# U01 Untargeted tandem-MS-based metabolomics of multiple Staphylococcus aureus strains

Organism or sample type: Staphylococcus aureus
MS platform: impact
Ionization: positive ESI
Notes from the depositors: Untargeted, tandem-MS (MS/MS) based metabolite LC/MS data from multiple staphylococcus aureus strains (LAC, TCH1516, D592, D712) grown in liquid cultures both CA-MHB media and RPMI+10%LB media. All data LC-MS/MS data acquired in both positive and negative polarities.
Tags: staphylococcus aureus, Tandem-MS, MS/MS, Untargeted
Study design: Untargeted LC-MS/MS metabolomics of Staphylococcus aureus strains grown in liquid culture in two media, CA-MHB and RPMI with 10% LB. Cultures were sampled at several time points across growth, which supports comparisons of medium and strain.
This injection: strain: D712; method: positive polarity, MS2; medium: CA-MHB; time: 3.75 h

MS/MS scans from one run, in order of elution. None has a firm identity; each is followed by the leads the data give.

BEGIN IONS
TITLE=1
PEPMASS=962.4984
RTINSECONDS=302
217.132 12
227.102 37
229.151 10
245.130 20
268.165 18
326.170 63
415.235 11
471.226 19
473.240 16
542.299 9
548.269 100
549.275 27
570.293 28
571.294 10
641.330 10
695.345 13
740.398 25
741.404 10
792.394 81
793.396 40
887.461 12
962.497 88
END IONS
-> Likely formula C48H67N9O12 ([M+H]+, ion C48H68N9O12+). Class: Carboxylic acids and derivatives. (p = 0.85).
Peaks:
217.132: C13H17N2O+
268.165: C13H22N3O3+
887.461: C46H63N8O10+
962.497: C48H68N9O12+ (precursor)
Structure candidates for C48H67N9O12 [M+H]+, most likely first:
CC(NC(=O)C(N)C(C)C)C(=O)N1CCCC1C(=O)NC(Cc1ccccc1)C(=O)N1CCCC1C(=O)NC(CCC(=O)O)C(=O)NC(C(=O)NC(Cc1ccccc1)C(=O)NCC(=O)O)C(C)C (in silico) 0.14
none of these 0.86

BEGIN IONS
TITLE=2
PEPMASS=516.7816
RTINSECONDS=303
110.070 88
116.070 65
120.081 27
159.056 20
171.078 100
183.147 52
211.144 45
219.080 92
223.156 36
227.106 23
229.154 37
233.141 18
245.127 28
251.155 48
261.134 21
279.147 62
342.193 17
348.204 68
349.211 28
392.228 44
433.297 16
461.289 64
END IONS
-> Low-mass fragments fit 120.081 C8H10N+, 116.070 C5H10NO2+.

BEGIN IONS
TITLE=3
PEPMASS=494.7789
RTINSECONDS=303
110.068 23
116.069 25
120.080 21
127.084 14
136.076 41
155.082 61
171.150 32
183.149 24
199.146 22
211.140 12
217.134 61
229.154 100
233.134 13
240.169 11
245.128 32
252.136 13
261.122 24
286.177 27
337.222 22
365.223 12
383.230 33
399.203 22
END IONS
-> Low-mass fragments fit 171.150 C9H19N2O+, 136.076 C8H10NO+, 120.080 C8H10N+, 116.069 C5H10NO2+.

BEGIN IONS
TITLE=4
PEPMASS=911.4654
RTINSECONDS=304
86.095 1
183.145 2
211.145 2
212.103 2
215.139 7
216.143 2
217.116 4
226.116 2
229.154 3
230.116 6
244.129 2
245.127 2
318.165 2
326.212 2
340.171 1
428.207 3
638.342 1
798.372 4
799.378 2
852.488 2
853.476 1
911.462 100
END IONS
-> Likely formula C46H64N8O10 ([M+Na]+, ion C46H64N8NaO10+). Class: Carboxylic acids and derivatives. Another ion of the same compound would help confirm this. (p = 0.89).
Peaks:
86.095: C5H12N+
183.145: C8H20N2NaO+
911.462: C46H64N8NaO10+ (precursor)

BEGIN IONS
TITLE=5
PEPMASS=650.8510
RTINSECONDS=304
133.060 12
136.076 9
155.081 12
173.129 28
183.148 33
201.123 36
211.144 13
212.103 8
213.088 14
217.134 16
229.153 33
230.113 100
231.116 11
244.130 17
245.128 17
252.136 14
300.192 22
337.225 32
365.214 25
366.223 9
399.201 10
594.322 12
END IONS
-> Low-mass fragments fit 136.076 C8H10NO+.

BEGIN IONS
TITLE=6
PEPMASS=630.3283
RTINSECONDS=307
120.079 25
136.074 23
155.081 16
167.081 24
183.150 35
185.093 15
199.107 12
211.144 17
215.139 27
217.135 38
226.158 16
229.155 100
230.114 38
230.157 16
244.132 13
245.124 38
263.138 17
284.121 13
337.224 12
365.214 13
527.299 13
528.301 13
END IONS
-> Unassigned.

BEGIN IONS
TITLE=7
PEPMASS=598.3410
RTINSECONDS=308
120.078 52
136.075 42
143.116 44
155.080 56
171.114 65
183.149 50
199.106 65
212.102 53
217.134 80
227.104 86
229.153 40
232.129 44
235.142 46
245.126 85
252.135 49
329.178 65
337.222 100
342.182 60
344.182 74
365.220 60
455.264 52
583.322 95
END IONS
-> No confident match or formula.

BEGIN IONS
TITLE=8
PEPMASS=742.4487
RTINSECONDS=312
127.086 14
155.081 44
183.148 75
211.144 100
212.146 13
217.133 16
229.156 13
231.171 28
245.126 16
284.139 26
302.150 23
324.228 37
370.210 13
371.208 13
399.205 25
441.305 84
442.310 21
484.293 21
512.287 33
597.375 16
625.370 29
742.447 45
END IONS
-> [M+H]+ of C38H59N7O8; a weak lead is CCC(C)C(NC(=O)C(NC(=O)C1CCCN1C(=O)C(Cc1ccccc1)NC(=O)C1CCCN1C(=O)CN)C(C)CC)C(=O)NC(C(=O)O)C(C)C or something close to it. (p = 0.52).
Peaks:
127.086: C6H11N2O+
155.081: C7H11N2O2+
183.148: C10H19N2O+
211.144: C11H19N2O2+
217.133: C13H17N2O+
231.171: C11H23N2O3+
245.126: C14H17N2O2+
284.139: C16H18N3O2+
370.210: C21H28N3O3+
512.287: C27H38N5O5+
742.447: C38H60N7O8+ (precursor)
Structure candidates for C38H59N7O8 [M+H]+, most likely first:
CCC(C)C(NC(=O)C(NC(=O)C1CCCN1C(=O)C(Cc1ccccc1)NC(=O)C1CCCN1C(=O)CN)C(C)CC)C(=O)NC(C(=O)O)C(C)C 0.42
CCC(C)C(NC(=O)C1CCCN1C(=O)C(Cc1ccccc1)NC(=O)C1CCCN1C(=O)CN)C(=O)NC(CC(C)C)C(=O)NC(C(=O)O)C(C)C 0.12
none of these 0.46

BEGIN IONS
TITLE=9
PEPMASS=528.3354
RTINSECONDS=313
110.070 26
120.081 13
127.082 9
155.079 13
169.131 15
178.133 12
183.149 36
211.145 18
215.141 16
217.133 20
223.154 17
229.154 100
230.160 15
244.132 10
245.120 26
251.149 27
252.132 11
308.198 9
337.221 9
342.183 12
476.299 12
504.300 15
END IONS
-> Low-mass fragments fit 120.081 C8H10N+.

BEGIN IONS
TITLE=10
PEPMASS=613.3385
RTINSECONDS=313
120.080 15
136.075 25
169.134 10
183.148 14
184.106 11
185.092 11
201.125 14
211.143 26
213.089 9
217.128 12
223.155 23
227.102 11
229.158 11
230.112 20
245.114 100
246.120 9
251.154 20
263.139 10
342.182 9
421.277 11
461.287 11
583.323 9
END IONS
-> Low-mass fragments fit 169.134 C9H17N2O+, 120.080 C8H10N+.

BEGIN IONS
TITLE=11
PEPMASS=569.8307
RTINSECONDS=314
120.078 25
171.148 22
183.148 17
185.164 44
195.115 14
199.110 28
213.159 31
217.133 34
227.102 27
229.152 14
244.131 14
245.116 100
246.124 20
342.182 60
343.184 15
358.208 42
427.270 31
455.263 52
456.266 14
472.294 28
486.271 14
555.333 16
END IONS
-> Unassigned.

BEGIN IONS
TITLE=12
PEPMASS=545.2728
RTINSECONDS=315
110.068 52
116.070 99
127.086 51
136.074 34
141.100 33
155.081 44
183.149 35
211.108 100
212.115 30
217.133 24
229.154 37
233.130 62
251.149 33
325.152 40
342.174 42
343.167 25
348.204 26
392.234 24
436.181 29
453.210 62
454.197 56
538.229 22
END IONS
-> Low-mass fragments fit 116.070 C5H10NO2+.

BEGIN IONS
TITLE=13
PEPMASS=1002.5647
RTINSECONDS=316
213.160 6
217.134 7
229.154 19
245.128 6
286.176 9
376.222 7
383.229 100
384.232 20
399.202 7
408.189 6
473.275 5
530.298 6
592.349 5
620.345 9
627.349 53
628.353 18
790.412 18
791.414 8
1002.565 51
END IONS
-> Likely formula C52H75N9O11 ([M+H]+, ion C52H76N9O11+). (p = 0.88).
Peaks:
213.160: C11H21N2O2+
217.134: C13H17N2O+
229.154: C11H21N2O3+
1002.565: C52H76N9O11+ (precursor)

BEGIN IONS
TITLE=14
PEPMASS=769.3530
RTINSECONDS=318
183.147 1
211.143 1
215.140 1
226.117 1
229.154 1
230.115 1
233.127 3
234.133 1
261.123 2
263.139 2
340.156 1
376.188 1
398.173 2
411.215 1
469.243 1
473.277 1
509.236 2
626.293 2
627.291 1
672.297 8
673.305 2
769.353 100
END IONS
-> Likely formula C39H50N6O9 ([M+Na]+, ion C39H50N6NaO9+). Another ion of the same compound would help confirm this. (p = 0.89)

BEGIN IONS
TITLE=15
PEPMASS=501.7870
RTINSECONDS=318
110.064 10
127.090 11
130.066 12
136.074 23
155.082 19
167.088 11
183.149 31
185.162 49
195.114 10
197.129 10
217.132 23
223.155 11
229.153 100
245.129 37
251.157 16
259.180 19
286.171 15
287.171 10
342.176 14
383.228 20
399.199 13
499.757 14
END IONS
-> Low-mass fragments fit 130.066 C9H8N+.

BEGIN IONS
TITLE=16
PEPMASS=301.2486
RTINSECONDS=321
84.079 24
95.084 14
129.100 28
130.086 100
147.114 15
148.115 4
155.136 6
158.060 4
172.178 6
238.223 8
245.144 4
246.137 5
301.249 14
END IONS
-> Tentatively Lys-C10:0, CCCCCCCCCC(=O)NC(CCCCN)C(=O)O (C16H32N2O3, [M+H]+). Class: Carboxylic acids and derivatives. A better scan would help confirm this. (p = 0.61).
Peaks:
95.084: C7H11+
130.086: C6H12NO2+
301.249: C16H33N2O3+ (precursor)
Structure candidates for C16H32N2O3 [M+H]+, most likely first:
Lys-C10:0, CCCCCCCCCC(=O)NC(CCCCN)C(=O)O 0.61
none of these 0.39

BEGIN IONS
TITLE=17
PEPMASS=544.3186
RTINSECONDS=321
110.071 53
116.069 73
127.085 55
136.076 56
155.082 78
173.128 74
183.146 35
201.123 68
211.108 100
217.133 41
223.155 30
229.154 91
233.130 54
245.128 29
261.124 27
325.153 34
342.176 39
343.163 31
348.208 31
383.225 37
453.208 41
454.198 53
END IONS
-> Low-mass fragments fit 136.076 C8H10NO+, 116.069 C5H10NO2+.

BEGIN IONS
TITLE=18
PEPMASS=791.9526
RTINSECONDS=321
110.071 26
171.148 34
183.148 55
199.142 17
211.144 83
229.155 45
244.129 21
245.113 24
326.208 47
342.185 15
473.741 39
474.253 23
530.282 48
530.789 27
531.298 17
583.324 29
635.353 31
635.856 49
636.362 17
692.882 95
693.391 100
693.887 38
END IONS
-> No annotation.

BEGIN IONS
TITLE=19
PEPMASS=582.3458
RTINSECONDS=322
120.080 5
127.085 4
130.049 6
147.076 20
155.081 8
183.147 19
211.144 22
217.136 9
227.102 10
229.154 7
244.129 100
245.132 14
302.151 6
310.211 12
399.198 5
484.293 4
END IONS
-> Low-mass fragments fit 130.049 C5H8NO3+, 120.080 C8H10N+.

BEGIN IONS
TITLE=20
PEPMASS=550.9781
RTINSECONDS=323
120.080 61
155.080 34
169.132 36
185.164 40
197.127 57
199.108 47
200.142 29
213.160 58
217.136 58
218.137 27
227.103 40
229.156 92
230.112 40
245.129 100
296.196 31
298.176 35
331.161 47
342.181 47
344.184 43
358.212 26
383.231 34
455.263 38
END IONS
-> Low-mass fragments fit 120.080 C8H10N+.

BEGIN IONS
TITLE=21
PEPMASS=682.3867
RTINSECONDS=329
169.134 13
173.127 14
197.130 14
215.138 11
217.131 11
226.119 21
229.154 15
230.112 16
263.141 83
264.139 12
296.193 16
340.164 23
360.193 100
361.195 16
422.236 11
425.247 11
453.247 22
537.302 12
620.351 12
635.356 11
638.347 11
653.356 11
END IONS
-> Low-mass fragments fit 169.134 C9H17N2O+.

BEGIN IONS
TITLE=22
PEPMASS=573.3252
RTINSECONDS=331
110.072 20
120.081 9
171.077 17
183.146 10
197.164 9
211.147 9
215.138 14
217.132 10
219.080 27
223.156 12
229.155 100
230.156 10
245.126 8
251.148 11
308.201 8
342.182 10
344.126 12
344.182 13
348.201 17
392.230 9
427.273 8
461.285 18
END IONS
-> Best ion formula, uncertain: C25H45N6O9+. (p = 0.51).
Peaks:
110.072: C5H8N3+
120.081: C8H10N+
171.077: C7H11N2O3+
197.164: C11H21N2O+
211.147: C16H19+
215.138: C10H19N2O3+
217.132: C13H17N2O+
219.080: C16H11O+
229.155: C11H21N2O3+
308.201: C21H26NO+
344.182: C15H26N3O6+
427.273: C17H39N4O8+
